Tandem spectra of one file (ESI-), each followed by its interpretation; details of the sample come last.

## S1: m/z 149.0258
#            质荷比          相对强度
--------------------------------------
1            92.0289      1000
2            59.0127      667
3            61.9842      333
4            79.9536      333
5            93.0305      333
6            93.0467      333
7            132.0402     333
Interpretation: Ion formula probably C8H5O3-. A better scan would help confirm this. Much of the strong signal is not assigned to this ion. RT = 0.9 min

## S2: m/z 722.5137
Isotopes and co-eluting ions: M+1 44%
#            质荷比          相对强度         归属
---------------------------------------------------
1            722.5189     1000         precursor
2            303.2332     699          C20H31O2-
3            716.5298     240
4            436.2910     73
5            253.2184     64           C16H29O2-
6            304.2397     52
7            255.2326     39           C16H31O2-
8            281.2461     38
9            418.2695     20
10           717.5231     20
Interpretation: C41H73NO7P-; most likely C41H74NO7P as [M-H]-. No structure assigned. Likely class: Glycerophospholipids. Estimated probability 0.84. RT = 0.6 min

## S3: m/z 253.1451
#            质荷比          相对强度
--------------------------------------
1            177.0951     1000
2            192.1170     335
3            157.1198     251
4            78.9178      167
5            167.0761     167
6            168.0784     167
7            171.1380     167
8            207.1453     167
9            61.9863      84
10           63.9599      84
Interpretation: Ion formula probably C14H21O4-. Much of the strong signal is not assigned to this ion. The spectrum may be mixed. RT = 1.0 min

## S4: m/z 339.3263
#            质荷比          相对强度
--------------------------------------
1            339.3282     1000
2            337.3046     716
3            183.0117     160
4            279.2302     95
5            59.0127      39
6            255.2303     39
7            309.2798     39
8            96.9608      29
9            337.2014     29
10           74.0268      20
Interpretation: C22H43O2-; most likely C22H44O2 as [M-H]-. No structure assigned. The spectrum may be mixed. RT = 0.5 min

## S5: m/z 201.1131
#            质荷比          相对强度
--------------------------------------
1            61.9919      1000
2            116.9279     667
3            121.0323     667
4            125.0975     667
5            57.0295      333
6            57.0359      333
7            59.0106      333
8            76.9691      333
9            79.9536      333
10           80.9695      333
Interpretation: Ion formula probably C10H17O4-. Much of the strong signal is not assigned to this ion. RT = 0.9 min

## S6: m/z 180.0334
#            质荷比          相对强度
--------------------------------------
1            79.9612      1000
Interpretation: Ion formula C5H10NO4S-; adduct and structure open. A better scan would help confirm this. Much of the strong signal is not assigned to this ion. RT = 0.6 min

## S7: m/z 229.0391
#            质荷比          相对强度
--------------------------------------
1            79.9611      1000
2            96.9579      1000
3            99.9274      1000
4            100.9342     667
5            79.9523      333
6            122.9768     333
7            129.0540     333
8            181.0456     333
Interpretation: Likely inorganic or metal-containing ion. Estimated probability 0.65. The spectrum may be mixed. RT = 1.0 min

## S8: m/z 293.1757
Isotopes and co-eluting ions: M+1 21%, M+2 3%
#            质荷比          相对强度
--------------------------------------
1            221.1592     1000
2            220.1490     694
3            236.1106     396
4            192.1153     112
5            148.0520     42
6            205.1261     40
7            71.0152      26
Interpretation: Ion formula C17H25O4-; adduct and structure open. A better scan would help confirm this. Much of the strong signal is not assigned to this ion. RT = 0.6 min

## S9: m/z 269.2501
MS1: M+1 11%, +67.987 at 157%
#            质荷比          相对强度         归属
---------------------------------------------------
1            255.2346     1000         C16H31O2- (loss of CH2)
2            96.9580      24
3            237.2236     24
Interpretation: C17H33O2-; most likely C17H34O2 as [M-H]-. No structure assigned. Estimated probability 0.74. RT = 0.7 min.
Possible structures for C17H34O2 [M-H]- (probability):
  Methyl hexadecanoate, CCCCCCCCCCCCCCCC(=O)OC, p=0.35
  something else, p=0.65

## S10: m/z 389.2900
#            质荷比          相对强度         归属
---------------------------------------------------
1            59.0127      1000         C2H3O2-
Interpretation: Ion formula probably C21H41O6-. A better scan would help confirm this. Estimated probability 0.89. RT = 0.6 min

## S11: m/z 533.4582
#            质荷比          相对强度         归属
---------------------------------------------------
1            255.2348     1000         C16H31O2-
2            371.0617     516
3            372.0692     45
4            156.9861     23
5            281.2460     23
6            309.2724     23
7            337.1961     23
Interpretation: C34H61O4-; most likely C34H62O4 as [M-H]-. No structure assigned. A better scan would help confirm this. Estimated probability 0.78. RT = 0.7 min.
Possible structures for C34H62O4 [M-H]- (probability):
  FAHFA 16:0/18:2, CCCCCC=CCC=CC(CCCCCCC(=O)O)OC(=O)CCCCCCCCCCCCCCC, p=0.09
  8-[(Z)-octadec-9-enoyl]oxyhexadec-9-enoic acid, CCCCCCC=CC(CCCCCCC(=O)O)OC(=O)CCCCCCCC=CCCCCCCCC, p=0.04
  16-[(9Z,12Z)-octadeca-9,12-dienoyl]oxyhexadecanoic acid, CCCCCC=CCC=CCCCCCCCC(=O)OCCCCCCCCCCCCCCCC(=O)O, p=0.04
  CCCCCCC=CCCCCCCCC(=O)OC(CC=CCCCCCCCC(=O)O)CCCCCC, p=0.03
  something else, p=0.80

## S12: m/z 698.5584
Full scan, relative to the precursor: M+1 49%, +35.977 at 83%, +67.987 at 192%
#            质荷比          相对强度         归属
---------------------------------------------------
1            698.5519     1000         precursor
2            536.5140     329
3            279.2395     125
4            119.0325     113
5            253.2206     110
6            89.0249      83           C3H5O3-
7            179.0547     83           C6H11O6-
8            59.0149      50           C2H3O2-
9            71.0128      50           C3H3O2-
10           113.0242     50           C5H5O3-
Interpretation: Probably HexCer 34:1;O2, C40H77NO8, as [M-H]-. Estimated probability 0.75. RT = 1.5 min

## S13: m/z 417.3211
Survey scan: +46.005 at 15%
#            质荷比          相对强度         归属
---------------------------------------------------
1            59.0128      1000         C2H3O2-
2            281.2531     30
Interpretation: Ion formula C23H45O6-; adduct and structure open. A better scan would help confirm this. Estimated probability 0.96. RT = 0.6 min

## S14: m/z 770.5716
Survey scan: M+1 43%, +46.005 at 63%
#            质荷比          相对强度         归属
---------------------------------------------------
1            770.5685     1000         precursor
2            281.2484     362          C18H33O2-
3            764.5190     126
4            303.2332     43           C20H31O2-
5            690.5018     29
6            506.3216     24           C25H49NO7P-
7            282.2508     23
8            746.5135     22
9            765.5295     19
10           255.2348     11
Interpretation: C43H81NO8P-; most likely C43H82NO8P as [M-H]-. No structure assigned. Likely class: Glycerophospholipids. Estimated probability 0.99. RT = 0.6 min

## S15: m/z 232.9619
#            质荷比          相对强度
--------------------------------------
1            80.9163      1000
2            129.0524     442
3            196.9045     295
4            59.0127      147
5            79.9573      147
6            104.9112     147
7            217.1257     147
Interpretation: Likely inorganic or metal-containing ion. Estimated probability 0.80. The spectrum may be mixed. RT = 1.0 min

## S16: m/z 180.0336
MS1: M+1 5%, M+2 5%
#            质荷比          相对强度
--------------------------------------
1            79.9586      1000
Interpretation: Ion formula C5H10NO4S-; adduct and structure open. A better scan would help confirm this. RT = 0.7 min

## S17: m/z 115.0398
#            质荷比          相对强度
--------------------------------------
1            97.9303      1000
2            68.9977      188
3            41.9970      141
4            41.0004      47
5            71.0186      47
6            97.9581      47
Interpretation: C5H7O3-; most likely C5H8O3 as [M-H]-. No structure assigned. Much of the strong signal is not assigned to this ion. The spectrum may be mixed. RT = 0.9 min

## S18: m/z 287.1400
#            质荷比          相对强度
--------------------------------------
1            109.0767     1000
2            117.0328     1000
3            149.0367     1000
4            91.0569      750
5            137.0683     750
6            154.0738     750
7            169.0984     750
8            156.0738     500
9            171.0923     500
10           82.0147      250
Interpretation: Ion formula probably C16H19N2O3-. Much of the strong signal is not assigned to this ion. RT = 0.6 min

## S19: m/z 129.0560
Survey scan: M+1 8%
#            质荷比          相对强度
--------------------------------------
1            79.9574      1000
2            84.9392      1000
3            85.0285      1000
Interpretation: C6H9O3-; most likely C6H10O3 as [M-H]-. No structure assigned. Much of the strong signal is not assigned to this ion. RT = 0.8 min

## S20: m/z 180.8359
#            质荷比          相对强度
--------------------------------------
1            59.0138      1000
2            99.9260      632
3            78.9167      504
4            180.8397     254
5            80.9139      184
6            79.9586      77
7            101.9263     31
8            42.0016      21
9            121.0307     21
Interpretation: Likely inorganic or metal-containing ion. Estimated probability 0.80. RT = 1.0 min

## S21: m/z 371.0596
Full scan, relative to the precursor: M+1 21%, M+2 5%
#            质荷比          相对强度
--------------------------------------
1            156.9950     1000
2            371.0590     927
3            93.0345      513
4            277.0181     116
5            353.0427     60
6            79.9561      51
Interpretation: Ion formula C19H15O6S-; adduct and structure open. RT = 0.5 min

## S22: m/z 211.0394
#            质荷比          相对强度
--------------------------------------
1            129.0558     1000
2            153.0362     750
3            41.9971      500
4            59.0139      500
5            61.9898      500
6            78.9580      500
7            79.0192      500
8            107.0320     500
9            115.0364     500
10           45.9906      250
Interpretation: Fragments with one fitting formula: 79.0192 C5H3O-, 59.0139 C2H3O2-. Formula: undetermined. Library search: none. RT = 1.4 min

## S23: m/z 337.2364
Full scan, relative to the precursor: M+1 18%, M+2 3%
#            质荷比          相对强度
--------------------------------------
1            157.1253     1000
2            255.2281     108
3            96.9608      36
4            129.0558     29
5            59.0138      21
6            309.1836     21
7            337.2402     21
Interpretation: Ion formula probably C18H34NaO4-. Another ion of the same compound would help confirm this. Much of the strong signal is not assigned to this ion. RT = 0.8 min

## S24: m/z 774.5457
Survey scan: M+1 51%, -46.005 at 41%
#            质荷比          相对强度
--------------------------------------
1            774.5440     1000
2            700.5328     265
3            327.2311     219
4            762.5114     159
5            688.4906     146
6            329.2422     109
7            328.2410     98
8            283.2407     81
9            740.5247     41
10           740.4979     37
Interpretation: Ion formula probably C45H77NO7P-. RT = 0.6 min

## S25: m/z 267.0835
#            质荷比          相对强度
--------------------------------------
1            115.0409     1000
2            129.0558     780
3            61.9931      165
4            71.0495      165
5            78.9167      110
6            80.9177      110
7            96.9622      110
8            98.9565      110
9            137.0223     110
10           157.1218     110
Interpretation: Formula candidates: C8H15N2O8- 0.14. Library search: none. RT = 1.1 min

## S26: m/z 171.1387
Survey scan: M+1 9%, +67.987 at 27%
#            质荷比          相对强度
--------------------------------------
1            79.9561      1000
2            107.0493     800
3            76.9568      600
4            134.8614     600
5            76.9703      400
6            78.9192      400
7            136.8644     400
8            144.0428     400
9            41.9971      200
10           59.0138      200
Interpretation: Ion formula probably C10H19O2-. Much of the strong signal is not assigned to this ion. RT = 0.7 min

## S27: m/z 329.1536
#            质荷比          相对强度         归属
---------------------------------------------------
1            177.0916     1000         C11H13O2-
2            221.1529     738          C14H21O2-
3            192.1192     510
4            236.1062     483
5            220.1510     241
6            71.0116      96
7            129.0509     96
8            148.0554     96
9            218.0898     96
10           59.0192      48
Interpretation: Tentatively CC(C)(C)C1=CC(O)(CCC(=O)O)C=C(C(C)(C)C)C1=O (C17H26O4, [M+Cl]-). Another ion of the same compound would help confirm this. Estimated probability 0.63. RT = 0.9 min

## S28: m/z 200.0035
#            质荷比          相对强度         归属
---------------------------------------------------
1            79.9574      1000
2            156.9949     587
3            93.0345      542          C6H5O-
4            61.9886      471
5            200.0045     333          precursor
6            118.0290     104          C7H4NO- (loss of H2O3S)
7            41.9971      75
8            80.9164      75
9            114.9338     75
10           136.0470     75
Interpretation: Ion formula probably C7H6NO4S-. Estimated probability 0.86. RT = 1.2 min

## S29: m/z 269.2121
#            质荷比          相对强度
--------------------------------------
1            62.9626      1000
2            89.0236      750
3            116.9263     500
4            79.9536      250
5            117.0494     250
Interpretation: Ion formula probably C16H29O3-. RT = 0.8 min

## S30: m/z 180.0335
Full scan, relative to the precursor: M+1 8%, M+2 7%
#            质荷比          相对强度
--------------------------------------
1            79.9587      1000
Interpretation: Ion formula C5H10NO4S-; adduct and structure open. A better scan would help confirm this. RT = 0.6 min

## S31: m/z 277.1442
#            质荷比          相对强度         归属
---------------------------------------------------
1            93.0345      1000         C6H5O-
2            77.0382      564
3            134.0370     544          C8H6O2-•
4            127.1140     275          C8H15O-
5            78.9179      114
6            147.0109     114
7            75.0264      76
8            79.9549      76
9            99.9247      76
10           121.0277     76
Interpretation: Tentatively MEHP, CCCCC(CC)COC(=O)c1ccccc1C(=O)O or a related isomer (C16H22O4, [M-H]-). A better scan would help confirm this. Estimated probability 0.61. RT = 0.9 min.
Possible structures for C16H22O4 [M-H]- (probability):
  MEHP, CCCCC(CC)COC(=O)c1ccccc1C(=O)O, p=0.43
  Octyl hydrogen phthalate, CCCCCCCCOC(=O)c1ccccc1C(=O)O, p=0.18
  something else, p=0.39

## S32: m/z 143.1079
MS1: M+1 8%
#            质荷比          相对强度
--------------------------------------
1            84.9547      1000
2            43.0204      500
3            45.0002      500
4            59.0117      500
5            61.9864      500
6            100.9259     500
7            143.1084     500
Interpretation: Ion formula C8H15O2-; adduct and structure open. Much of the strong signal is not assigned to this ion. RT = 0.8 min

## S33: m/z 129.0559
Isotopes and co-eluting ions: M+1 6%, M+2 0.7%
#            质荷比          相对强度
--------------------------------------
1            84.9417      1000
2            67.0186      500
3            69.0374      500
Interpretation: Ion formula C6H9O3-; adduct and structure open. Much of the strong signal is not assigned to this ion. RT = 0.8 min

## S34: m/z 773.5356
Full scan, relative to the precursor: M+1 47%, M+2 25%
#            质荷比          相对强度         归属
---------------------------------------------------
1            773.5317     1000         precursor
2            747.5158     135          C40H76O10P- (loss of C2H2)
3            281.2508     118
4            327.2363     13
5            748.5303     13
6            417.2355     7
7            282.2532     6
8            491.2680     6
9            328.2309     6
Interpretation: C42H78O10P-; most likely C42H79O10P as [M-H]-. No structure assigned. Likely class: Glycerophospholipids. Estimated probability 0.80. RT = 0.6 min

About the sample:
Source: Homo sapiens
Instrument: ABI Sciex 6600 TripleTOF
Study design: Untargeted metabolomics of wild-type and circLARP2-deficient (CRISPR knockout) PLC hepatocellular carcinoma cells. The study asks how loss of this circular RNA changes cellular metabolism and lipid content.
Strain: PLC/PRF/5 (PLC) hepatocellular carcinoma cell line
Material: Cultured cells
Genotype: wild type
Sample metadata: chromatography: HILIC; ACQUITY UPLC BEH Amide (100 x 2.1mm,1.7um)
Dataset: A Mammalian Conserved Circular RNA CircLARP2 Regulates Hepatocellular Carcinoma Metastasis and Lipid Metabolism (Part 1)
